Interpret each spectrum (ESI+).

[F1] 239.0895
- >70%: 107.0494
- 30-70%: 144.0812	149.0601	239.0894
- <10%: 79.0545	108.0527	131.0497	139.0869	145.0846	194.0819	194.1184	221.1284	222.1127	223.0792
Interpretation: Tentatively Lactone G (AA-DEG), O=C1CCCCC(=O)OCCOCCO1 (C10H16O5, [M+Na]+). Another ion of the same compound would help confirm this. Elutes at 2.6 min.
Fragment ions: 239.0894: precursor; 149.0601: C9H9O2+ (CH7NaO3 lost); 131.0497: C9H7O+; 107.0494: C7H7O+

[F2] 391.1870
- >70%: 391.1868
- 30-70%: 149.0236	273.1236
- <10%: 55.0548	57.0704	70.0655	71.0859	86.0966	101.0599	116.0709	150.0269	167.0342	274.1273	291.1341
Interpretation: Candidate ion formulas, none certain: C20H27N2O6+ (score 0.59, explains 88%). If C20H27N2O6+: peaks explained: 291.1341 C15H19N2O4+, 273.1236 C15H17N2O3+, 167.0342 C8H7O4+, 149.0236 C8H5O3+, 116.0709 C5H10NO2+, 101.0599 C5H9O2+, 86.0966 C5H12N+, 71.0859 C5H11+, 70.0655 C4H8N+, 57.0704 C4H9+, 55.0548 C4H7+. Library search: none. Elutes at 2.6 min.

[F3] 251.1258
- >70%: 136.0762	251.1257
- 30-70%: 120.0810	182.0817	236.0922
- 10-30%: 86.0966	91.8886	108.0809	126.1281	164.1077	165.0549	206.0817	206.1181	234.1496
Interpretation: Low-mass fragments fit 120.0810 C8H10N+, 108.0809 C7H10N+, 86.0966 C5H12N+. Commonly read as 120.0810 (phenylalanine immonium), 86.0966 (leucine or isoleucine immonium), though other structures fit. No formula scored well. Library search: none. Elutes at 2.6 min.

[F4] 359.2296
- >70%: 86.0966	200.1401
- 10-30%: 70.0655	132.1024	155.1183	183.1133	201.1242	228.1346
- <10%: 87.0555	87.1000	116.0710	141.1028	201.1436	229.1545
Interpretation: Tentatively Asn-Leu-Ile, CCC(C)C(NC(=O)C(CC(C)C)NC(=O)C(N)CC(N)=O)C(=O)O or a related isomer (C16H30N4O5, [M+H]+). Likely class: Polypeptides. Elutes at 2.6 min.
Fragment ions: 229.1545: C11H21N2O3+; 228.1346: C10H18N3O3+; 201.1242: C9H17N2O3+; 200.1401: C9H18N3O2+; 183.1133: C9H15N2O2+; 155.1183: C8H15N2O+; 141.1028: C7H13N2O+; 132.1024: C6H14NO2+; 116.0710: C5H10NO2+; 87.0555: C3H7N2O+; 86.0966: C5H12N+; 70.0655: C4H8N+

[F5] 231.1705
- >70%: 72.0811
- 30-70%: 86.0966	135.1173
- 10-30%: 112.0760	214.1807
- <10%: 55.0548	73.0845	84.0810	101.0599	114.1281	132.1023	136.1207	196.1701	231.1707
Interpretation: Likely formula C11H22N2O3 ([M+H]+, ion C11H23N2O3+). Elutes at 2.6 min.
Ranked candidates for C11H22N2O3 [M+H]+: Valylleucine, CC(C)CC(NC(=O)C(N)C(C)C)C(=O)O (12%); ValylIsoleucine, CCC(C)C(NC(=O)C(N)C(C)C)C(=O)O (7%); something else (81%)
Fragment ions: 231.1707: precursor; 135.1173: C10H15+ (CH8N2O3 lost); 132.1023: C6H14NO2+ (C5H9NO lost); 114.1281: C7H16N+; 112.0760: C6H10NO+; 101.0599: C5H9O2+; 86.0966: C5H12N+; 84.0810: C5H10N+; 72.0811: C4H10N+; 55.0548: C4H7+

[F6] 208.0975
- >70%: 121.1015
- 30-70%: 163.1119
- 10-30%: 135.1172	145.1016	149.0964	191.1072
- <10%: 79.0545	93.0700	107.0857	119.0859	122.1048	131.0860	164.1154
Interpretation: Best ion formula, uncertain: C11H14NO3+. This scan alone may not settle the call. Elutes at 2.6 min.
Fragment ions: 149.0964: C10H13O+ (CHNO2 lost); 131.0860: C10H11+ (CH3NO3 lost); 121.1015: C9H13+ (C2HNO3 lost); 119.0859: C9H11+ (C2H3NO3 lost); 93.0700: C7H9+

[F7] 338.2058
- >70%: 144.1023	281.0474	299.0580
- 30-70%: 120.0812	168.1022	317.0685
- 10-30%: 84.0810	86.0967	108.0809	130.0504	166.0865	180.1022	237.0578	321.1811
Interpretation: Low-mass fragments fit 144.1023 C7H14NO2+, 130.0504 C5H8NO3+, 120.0812 C8H10N+, 108.0809 C7H10N+, 86.0967 C5H12N+, 84.0810 C5H10N+. Commonly read as 120.0812 (phenylalanine immonium), 86.0967 (leucine or isoleucine immonium), 84.0810 (lysine or pipecolate immonium), though other structures fit. No formula scored well. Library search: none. Elutes at 2.6 min.

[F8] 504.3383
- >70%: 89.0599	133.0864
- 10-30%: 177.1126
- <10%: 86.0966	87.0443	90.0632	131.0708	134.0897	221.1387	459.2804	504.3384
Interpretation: Tentatively CCOCCOCCOCCOCCOCCOCCOCCOCCOCCOCCO (C22H46O11, [M+NH4]+). Elutes at 2.6 min.
Ranked candidates for C22H46O11 [M+NH4]+: CCOCCOCCOCCOCCOCCOCCOCCOCCOCCOCCO (64%); OCCOCCOCCOCCOCCCCOCCOCCOCCOCCOCCO (3%); something else (33%)
Fragment ions: 504.3384: precursor; 459.2804: C20H43O11+ (C2H7N lost); 177.1126: C8H17O4+; 133.0864: C6H13O3+; 89.0599: C4H9O2+; 87.0443: C4H7O2+

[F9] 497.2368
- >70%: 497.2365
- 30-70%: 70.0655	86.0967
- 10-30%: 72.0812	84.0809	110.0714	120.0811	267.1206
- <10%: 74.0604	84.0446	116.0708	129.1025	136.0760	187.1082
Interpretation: Low-mass fragments fit 136.0760 C8H10NO+, 129.1025 C6H13N2O+, 120.0811 C8H10N+, 116.0708 C5H10NO2+, 110.0714 C5H8N3+, 86.0967 C5H12N+, 84.0809 C5H10N+, 84.0446 C4H6NO+, 74.0604 C3H8NO+, 72.0812 C4H10N+, 70.0655 C4H8N+. Commonly read as 136.0760 (tyrosine immonium), 120.0811 (phenylalanine immonium), 110.0714 (histidine immonium), though other structures fit. No formula scored well. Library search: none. Elutes at 2.6 min.

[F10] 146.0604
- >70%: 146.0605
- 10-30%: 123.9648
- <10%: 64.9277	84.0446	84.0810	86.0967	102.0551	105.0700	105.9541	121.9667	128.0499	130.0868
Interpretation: Composition C9H8NO+; not identified further. This scan alone may not settle the call. Elutes at 2.6 min.

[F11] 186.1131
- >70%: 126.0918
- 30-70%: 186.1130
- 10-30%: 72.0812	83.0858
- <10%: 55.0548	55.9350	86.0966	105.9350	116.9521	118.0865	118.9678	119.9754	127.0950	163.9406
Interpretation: Likely formula C9H15NO3 ([M+H]+, ion C9H16NO3+). Elutes at 2.6 min.
Fragment ions: 186.1130: precursor; 126.0918: C7H12NO+ (C2H4O2 lost); 118.0865: C5H12NO2+ (C4H4O lost); 83.0858: C6H11+; 72.0812: C4H10N+; 55.0548: C4H7+

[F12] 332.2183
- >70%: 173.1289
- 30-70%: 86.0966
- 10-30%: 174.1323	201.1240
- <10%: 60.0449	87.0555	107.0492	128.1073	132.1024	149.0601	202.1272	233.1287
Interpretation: Tentatively Ser-Ile-Leu, CCC(C)C(NC(=O)C(N)CO)C(=O)NC(CC(C)C)C(=O)O or a related isomer (C15H29N3O5, [M+H]+). Elutes at 2.6 min.
Ranked candidates for C15H29N3O5 [M+H]+: Ser-Ile-Ile, CCC(C)C(NC(=O)C(NC(=O)C(N)CO)C(C)CC)C(=O)O (16%); Ser-Ile-Leu, CCC(C)C(NC(=O)C(N)CO)C(=O)NC(CC(C)C)C(=O)O (10%); Ser-Leu-Leu, CC(C)CC(NC(=O)C(CC(C)C)NC(=O)C(N)CO)C(=O)O (4%); Ser-Leu-Ile, CCC(C)C(NC(=O)C(CC(C)C)NC(=O)C(N)CO)C(=O)O (4%); something else (66%)
Fragment ions: 201.1240: C9H17N2O3+; 173.1289: C8H17N2O2+; 87.0555: C3H7N2O+; 86.0966: C5H12N+; 60.0449: C2H6NO+

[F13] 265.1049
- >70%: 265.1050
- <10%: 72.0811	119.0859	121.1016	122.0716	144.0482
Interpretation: Composition C12H18NaO5+; not identified further. Another ion of the same compound would help confirm this. Elutes at 2.7 min.

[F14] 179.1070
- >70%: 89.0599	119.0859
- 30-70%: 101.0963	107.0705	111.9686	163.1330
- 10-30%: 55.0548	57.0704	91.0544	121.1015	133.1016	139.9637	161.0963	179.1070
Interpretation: Likely formula C11H14O2 ([M+H]+, ion C11H15O2+). Elutes at 2.7 min.
Fragment ions: 179.1070: precursor; 161.0963: C11H13O+ (H2O lost); 133.1016: C10H13+ (CH2O2 lost); 121.1015: C9H13+ (C2H2O2 lost); 119.0859: C9H11+ (C2H4O2 lost); 91.0544: C7H7+ (C4H8O2 lost); 57.0704: C4H9+; 55.0548: C4H7+

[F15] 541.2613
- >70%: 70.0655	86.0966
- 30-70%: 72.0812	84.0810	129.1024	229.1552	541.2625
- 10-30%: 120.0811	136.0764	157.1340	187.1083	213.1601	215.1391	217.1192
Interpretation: Candidate ion formulas, none certain: C22H41N2O13+ (score 0.61, explains 100%). If C22H41N2O13+: main product ions: 229.1552 C11H21N2O3+, 217.1192 C9H17N2O4+, 215.1391 C10H19N2O3+, 213.1601 C11H21N2O2+, 187.1083 C8H15N2O3+, 157.1340 C8H17N2O+, 136.0764 C8H10NO+, 129.1024 C6H13N2O+, 120.0811 C8H10N+, 86.0966 C5H12N+, 84.0810 C5H10N+, 72.0812 C4H10N+, 70.0655 C4H8N+. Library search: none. Elutes at 2.7 min.

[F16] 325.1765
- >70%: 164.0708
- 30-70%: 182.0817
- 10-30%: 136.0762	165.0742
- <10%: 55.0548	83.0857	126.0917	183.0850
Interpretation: Best ion formula, uncertain: C16H25N2O5+. Another ion of the same compound would help confirm this. Elutes at 2.7 min.
Fragment ions: 182.0817: C9H12NO3+; 164.0708: C9H10NO2+; 136.0762: C8H10NO+; 126.0917: C7H12NO+; 83.0857: C6H11+

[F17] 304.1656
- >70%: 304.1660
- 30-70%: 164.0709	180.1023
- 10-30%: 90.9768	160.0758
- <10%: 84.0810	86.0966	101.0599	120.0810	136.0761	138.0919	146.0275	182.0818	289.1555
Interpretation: Low-mass fragments fit 138.0919 C8H12NO+, 136.0761 C8H10NO+, 120.0810 C8H10N+, 101.0599 C5H9O2+, 86.0966 C5H12N+, 84.0810 C5H10N+. Commonly read as 136.0761 (tyrosine immonium), 86.0966 (leucine or isoleucine immonium), 84.0810 (lysine or pipecolate immonium), though other structures fit. Candidate ion formulas, none certain: C16H22N3O3+ (score 0.32, explains 79%). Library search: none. Elutes at 2.7 min.

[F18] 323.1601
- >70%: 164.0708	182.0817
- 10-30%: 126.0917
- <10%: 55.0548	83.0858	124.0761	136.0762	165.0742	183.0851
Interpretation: Best ion formula, uncertain: C16H23N2O5+. Elutes at 2.7 min.
Fragment ions: 182.0817: C9H12NO3+; 164.0708: C9H10NO2+; 136.0762: C8H10NO+; 126.0917: C7H12NO+; 124.0761: C7H10NO+; 83.0858: C6H11+

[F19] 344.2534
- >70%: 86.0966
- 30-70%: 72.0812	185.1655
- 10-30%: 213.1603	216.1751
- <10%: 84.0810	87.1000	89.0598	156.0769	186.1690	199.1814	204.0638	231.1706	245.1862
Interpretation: Tentatively Val-Leu-Ile, CCC(C)C(NC(=O)C(CC(C)C)NC(=O)C(N)C(C)C)C(=O)O or a related isomer (C17H33N3O4, [M+H]+). Elutes at 2.7 min.
Ranked candidates for C17H33N3O4 [M+H]+: Val-Ile-Ile, CCC(C)C(NC(=O)C(NC(=O)C(N)C(C)C)C(C)CC)C(=O)O (6%); Val-Ile-Leu, CCC(C)C(NC(=O)C(N)C(C)C)C(=O)NC(CC(C)C)C(=O)O (4%); Val-Leu-Ile, CCC(C)C(NC(=O)C(CC(C)C)NC(=O)C(N)C(C)C)C(=O)O (3%); something else (87%)
Fragment ions: 245.1862: C12H25N2O3+ (C5H9NO lost); 231.1706: C11H23N2O3+; 216.1751: C15H22N+; 213.1603: C11H21N2O2+; 185.1655: C10H21N2O+; 86.0966: C5H12N+; 84.0810: C5H10N+; 72.0812: C4H10N+

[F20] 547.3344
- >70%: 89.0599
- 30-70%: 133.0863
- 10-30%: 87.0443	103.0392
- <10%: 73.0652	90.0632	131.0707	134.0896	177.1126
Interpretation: Likely dodecaethylene glycol, OCCOCCOCCOCCOCCOCCOCCOCCOCCOCCOCCOCCO (C24H50O13, [M+H]+). Elutes at 2.7 min.
Ranked candidates for C24H50O13 [M+H]+: dodecaethylene glycol, OCCOCCOCCOCCOCCOCCOCCOCCOCCOCCOCCOCCO (83%); something else (17%)
Fragment ions: 177.1126: C8H17O4+ (piece *CCOCCOCCOCCO); 133.0863: C6H13O3+ (piece *CCOCCOCCO); 103.0392: C4H7O3+; 89.0599: C4H9O2+ (piece *CCOCCO); 87.0443: C4H7O2+

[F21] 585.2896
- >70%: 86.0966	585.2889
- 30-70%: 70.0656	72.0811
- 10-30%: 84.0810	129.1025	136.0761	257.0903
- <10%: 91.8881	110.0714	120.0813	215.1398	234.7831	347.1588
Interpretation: Low-mass fragments fit 136.0761 C8H10NO+, 129.1025 C6H13N2O+, 120.0813 C8H10N+, 110.0714 C5H8N3+, 86.0966 C5H12N+, 84.0810 C5H10N+, 72.0811 C4H10N+, 70.0656 C4H8N+. Commonly read as 136.0761 (tyrosine immonium), 86.0966 (leucine or isoleucine immonium), 84.0810 (lysine or pipecolate immonium), though other structures fit. No formula scored well. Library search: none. Elutes at 2.7 min.

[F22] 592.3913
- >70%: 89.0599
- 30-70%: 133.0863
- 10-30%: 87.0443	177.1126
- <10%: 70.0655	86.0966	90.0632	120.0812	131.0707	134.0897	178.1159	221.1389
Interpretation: Likely formula C26H54O13 ([M+NH4]+, ion C26H58NO13+). Elutes at 2.7 min.
Ranked candidates for C26H54O13 [M+NH4]+: CCOCCOCCOCCOCCOCCOCCOCCOCCOCCOCCOCCOCCO (43%); OCCOCCOCCOCCOCCOCCCCOCCOCCOCCOCCOCCOCCO (5%); something else (52%)
Fragment ions: 177.1126: C8H17O4+; 133.0863: C6H13O3+; 131.0707: C6H11O3+; 89.0599: C4H9O2+; 87.0443: C4H7O2+

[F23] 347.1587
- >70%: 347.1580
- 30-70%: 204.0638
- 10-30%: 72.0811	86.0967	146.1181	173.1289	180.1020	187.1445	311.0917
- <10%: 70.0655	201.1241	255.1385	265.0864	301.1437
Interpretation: Low-mass fragments fit 173.1289 C8H17N2O2+, 146.1181 C7H16NO2+, 86.0967 C5H12N+, 72.0811 C4H10N+, 70.0655 C4H8N+. Commonly read as 86.0967 (leucine or isoleucine immonium), 70.0655 (proline immonium), though other structures fit. No formula scored well. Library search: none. Elutes at 2.8 min.

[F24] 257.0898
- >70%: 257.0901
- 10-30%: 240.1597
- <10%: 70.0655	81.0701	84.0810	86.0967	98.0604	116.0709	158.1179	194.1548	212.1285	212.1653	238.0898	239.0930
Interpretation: Composition C12H14N2NaO3+; not identified further. Another ion of the same compound would help confirm this. Elutes at 2.8 min.

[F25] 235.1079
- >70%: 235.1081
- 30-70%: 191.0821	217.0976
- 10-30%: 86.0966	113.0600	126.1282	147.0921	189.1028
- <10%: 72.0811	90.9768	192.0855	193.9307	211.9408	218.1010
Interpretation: Tentatively 4-(2-hydroxyethyl)-6,7-dimethyl-1H-quinoxaline-2,3-dione, Cc1cc2[nH]c(=O)c(=O)n(CCO)c2cc1C (C12H14N2O3, [M+H]+). Elutes at 2.8 min.
Ranked candidates for C12H14N2O3 [M+H]+: 4-(2-hydroxyethyl)-6,7-dimethyl-1H-quinoxaline-2,3-dione, Cc1cc2[nH]c(=O)c(=O)n(CCO)c2cc1C (52%); something else (48%)
Fragment ions: 235.1081: precursor; 217.0976: C12H13N2O2+ (H2O lost); 191.0821: C10H11N2O2+ (C2H4O lost); 189.1028: C11H13N2O+ (CH2O2 lost); 147.0921: C9H11N2+ (C3H4O3 lost); 113.0600: C6H9O2+; 72.0811: C4H10N+

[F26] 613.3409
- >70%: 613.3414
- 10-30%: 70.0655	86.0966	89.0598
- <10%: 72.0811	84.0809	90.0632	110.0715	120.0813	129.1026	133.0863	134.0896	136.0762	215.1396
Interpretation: Low-mass fragments fit 136.0762 C8H10NO+, 133.0863 C6H13O3+, 129.1026 C6H13N2O+, 120.0813 C8H10N+, 110.0715 C5H8N3+, 89.0598 C4H9O2+, 86.0966 C5H12N+, 84.0809 C5H10N+, 72.0811 C4H10N+, 70.0655 C4H8N+. Commonly read as 136.0762 (tyrosine immonium), 133.0863 (polyethylene glycol unit), 120.0813 (phenylalanine immonium), though other structures fit. No formula scored well. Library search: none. Elutes at 2.8 min.

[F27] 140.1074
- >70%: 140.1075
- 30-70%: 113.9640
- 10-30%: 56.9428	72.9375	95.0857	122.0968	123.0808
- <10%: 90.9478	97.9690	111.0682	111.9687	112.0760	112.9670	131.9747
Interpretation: Best ion formula, uncertain: C8H14NO+. Elutes at 2.8 min.

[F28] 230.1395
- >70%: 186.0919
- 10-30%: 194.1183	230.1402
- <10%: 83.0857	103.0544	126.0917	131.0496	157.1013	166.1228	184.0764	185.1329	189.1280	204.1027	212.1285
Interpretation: Composition C11H20NO4+; not identified further. This scan alone may not settle the call. Some main peaks are unassigned, so the spectrum may be mixed. Elutes at 2.8 min.

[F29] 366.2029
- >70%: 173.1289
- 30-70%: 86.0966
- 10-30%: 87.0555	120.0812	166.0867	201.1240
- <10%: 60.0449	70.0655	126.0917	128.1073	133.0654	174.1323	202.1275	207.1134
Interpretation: Tentatively Ser-Leu-Phe, CC(C)CC(NC(=O)C(N)CO)C(=O)NC(Cc1ccccc1)C(=O)O or a related isomer (C18H27N3O5, [M+H]+). Likely class: Polypeptides. Elutes at 2.8 min.
Ranked candidates for C18H27N3O5 [M+H]+: Ser-Leu-Phe, CC(C)CC(NC(=O)C(N)CO)C(=O)NC(Cc1ccccc1)C(=O)O (26%); Ser-Ile-Phe, CCC(C)C(NC(=O)C(N)CO)C(=O)NC(Cc1ccccc1)C(=O)O (7%); something else (67%)
Fragment ions: 207.1134: C11H15N2O2+; 201.1240: C9H17N2O3+; 173.1289: C8H17N2O2+; 166.0867: C9H12NO2+; 133.0654: C9H9O+; 126.0917: C7H12NO+; 120.0812: C8H10N+; 87.0555: C3H7N2O+; 86.0966: C5H12N+; 60.0449: C2H6NO+

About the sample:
Organism: Homo sapiens
MS platform: Q Exactive
This injection: material: feces; treatment: vegan diet; material form: aqueous; method: Q Exactive, C18 reverse phase, positive mode; extract: methanol-water (1:1)
Dataset: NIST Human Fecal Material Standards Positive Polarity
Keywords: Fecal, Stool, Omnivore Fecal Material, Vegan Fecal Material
